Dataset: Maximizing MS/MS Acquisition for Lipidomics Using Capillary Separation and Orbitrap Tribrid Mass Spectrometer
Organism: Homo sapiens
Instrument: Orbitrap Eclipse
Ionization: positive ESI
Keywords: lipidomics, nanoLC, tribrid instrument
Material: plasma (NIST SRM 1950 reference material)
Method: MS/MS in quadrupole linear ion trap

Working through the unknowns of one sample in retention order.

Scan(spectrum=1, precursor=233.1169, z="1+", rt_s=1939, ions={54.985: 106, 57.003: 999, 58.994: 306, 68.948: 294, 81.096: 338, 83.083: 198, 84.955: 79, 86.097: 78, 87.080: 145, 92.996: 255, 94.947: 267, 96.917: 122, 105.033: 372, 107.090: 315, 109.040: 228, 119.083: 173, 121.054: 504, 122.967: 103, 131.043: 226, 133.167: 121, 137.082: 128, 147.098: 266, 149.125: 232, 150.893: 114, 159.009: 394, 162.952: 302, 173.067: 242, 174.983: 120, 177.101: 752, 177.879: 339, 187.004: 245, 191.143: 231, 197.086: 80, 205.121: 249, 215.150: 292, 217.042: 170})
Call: Mass differences fit CO to 205.121. Formula: undetermined. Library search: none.

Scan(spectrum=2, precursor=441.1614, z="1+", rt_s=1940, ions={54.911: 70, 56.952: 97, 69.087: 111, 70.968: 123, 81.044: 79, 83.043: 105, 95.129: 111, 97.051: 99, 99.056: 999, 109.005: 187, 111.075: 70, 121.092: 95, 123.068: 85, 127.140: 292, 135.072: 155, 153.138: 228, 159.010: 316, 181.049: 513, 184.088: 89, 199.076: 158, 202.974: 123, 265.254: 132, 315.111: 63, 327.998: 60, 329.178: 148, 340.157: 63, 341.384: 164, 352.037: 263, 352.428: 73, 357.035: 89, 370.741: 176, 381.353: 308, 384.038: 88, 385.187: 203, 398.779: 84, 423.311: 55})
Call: Formula: undetermined. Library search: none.

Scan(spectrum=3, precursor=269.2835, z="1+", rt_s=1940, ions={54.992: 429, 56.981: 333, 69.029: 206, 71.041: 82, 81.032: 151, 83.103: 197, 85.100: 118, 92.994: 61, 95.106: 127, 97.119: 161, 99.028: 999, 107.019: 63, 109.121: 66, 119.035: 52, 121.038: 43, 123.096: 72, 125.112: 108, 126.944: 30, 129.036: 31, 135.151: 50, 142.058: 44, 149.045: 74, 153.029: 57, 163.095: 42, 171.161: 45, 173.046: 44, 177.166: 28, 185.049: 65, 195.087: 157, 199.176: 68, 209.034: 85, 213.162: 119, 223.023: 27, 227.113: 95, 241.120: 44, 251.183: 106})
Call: Formula: undetermined. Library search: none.

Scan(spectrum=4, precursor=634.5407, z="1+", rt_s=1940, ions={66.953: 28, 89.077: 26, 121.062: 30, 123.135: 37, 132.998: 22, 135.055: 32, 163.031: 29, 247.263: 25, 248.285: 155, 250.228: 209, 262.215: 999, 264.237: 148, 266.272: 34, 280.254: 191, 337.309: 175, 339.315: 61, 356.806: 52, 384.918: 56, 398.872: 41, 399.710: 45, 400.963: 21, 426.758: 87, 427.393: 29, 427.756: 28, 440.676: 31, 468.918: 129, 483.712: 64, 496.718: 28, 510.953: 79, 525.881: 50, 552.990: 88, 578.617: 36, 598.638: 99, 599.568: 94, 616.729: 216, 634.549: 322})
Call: Ion formula probably C39H72NO5+. (p = 0.67).
Fragment ions: m/z 337.309 C22H41O2+ | m/z 262.215 C17H28NO+

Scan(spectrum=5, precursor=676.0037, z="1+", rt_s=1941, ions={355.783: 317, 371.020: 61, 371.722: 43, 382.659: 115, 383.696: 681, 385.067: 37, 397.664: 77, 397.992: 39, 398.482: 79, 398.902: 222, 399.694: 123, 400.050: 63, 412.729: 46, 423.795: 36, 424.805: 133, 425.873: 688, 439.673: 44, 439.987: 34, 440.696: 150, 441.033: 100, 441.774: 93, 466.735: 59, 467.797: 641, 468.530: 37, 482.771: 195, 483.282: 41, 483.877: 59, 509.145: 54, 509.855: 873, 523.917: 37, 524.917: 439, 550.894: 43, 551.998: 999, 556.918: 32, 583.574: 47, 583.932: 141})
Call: Likely inorganic or metal-containing ion. (p = 0.65)

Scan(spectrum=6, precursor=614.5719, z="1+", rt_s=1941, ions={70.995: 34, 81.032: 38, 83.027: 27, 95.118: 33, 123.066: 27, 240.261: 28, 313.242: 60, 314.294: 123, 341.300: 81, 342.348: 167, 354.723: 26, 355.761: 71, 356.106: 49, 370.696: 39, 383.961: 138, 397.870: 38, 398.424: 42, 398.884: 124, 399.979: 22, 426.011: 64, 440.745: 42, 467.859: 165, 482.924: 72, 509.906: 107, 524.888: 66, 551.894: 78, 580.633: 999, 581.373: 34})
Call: Ion formula probably C37H76NO5+. Some main peaks are unassigned, so the spectrum may be mixed.

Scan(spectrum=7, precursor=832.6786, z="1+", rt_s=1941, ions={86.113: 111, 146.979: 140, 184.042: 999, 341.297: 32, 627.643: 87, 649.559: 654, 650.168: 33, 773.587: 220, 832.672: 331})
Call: Ion formula probably C47H95NO8P+. A better scan would help confirm this.

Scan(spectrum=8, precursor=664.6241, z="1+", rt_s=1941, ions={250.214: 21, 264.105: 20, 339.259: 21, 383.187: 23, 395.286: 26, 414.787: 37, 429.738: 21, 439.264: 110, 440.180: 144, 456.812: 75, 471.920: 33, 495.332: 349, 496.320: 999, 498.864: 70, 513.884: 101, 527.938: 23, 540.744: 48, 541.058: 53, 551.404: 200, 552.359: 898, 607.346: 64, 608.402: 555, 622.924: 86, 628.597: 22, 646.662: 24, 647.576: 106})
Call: Ion formula probably C42H82NO4+. This ion alone may not settle the call. Some main peaks are unassigned, so the spectrum may be mixed.
